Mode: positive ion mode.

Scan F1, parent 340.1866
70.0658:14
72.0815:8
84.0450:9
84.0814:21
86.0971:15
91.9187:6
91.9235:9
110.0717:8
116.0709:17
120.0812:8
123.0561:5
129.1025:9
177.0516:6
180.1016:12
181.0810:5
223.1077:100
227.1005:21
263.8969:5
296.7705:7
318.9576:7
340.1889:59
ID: Low-mass fragments fit 129.1025 C6H13N2O+, 120.0812 C8H10N+, 116.0709 C5H10NO2+, 110.0717 C5H8N3+, 86.0971 C5H12N+, 84.0814 C5H10N+, 84.0450 C4H6NO+, 72.0815 C4H10N+, 70.0658 C4H8N+. Formula candidates: C16H26N3O5+ (66% of fragment height). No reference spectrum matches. Elutes at 1.9 min.

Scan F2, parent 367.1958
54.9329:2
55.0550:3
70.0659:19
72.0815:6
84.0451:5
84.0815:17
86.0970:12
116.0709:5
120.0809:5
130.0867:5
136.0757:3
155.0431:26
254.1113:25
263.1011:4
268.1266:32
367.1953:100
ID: Ion C15H28N4NaO5+, likely [M+Na]+ of C15H28N4O5; structure open. Confidence 0.96. Elutes at 1.9 min.
Annotated peaks: 367.1953 C15H28N4NaO5+ (precursor); 263.1011 C11H16N2NaO4+ (C4H12N2O lost); 254.1113 C9H17N3NaO4+ (C6H11NO lost); 155.0431 C4H8N2NaO3+; 136.0757 C8H10NO+; 130.0867 C6H12NO2+; 120.0809 C8H10N+; 116.0709 C5H10NO2+; 86.0970 C5H12N+; 84.0815 C5H10N+; 84.0451 C4H6NO+; 72.0815 C4H10N+; 70.0659 C4H8N+; 55.0550 C4H7+

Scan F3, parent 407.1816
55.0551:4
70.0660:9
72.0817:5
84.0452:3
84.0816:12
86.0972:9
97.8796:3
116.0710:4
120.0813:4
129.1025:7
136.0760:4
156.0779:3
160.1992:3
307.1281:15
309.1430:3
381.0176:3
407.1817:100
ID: Low-mass fragments fit 136.0760 C8H10NO+, 129.1025 C6H13N2O+, 120.0813 C8H10N+, 116.0710 C5H10NO2+, 86.0972 C5H12N+, 84.0816 C5H10N+, 84.0452 C4H6NO+. No formula scored well. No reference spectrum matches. Elutes at 1.9 min.

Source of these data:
Organism or sample type: Homo sapiens
Mass spectrometer: Q Exactive
Study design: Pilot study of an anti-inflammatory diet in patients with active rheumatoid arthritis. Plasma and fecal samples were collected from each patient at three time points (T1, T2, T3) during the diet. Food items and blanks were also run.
Run details: treatment: anti-inflammatory diet; clinical group: rheumatoid arthritis; material: feces; method: C18 reverse phase, ESI positive, Q Exactive; time: visit T1; extract: methanol-water (1:1)
Study: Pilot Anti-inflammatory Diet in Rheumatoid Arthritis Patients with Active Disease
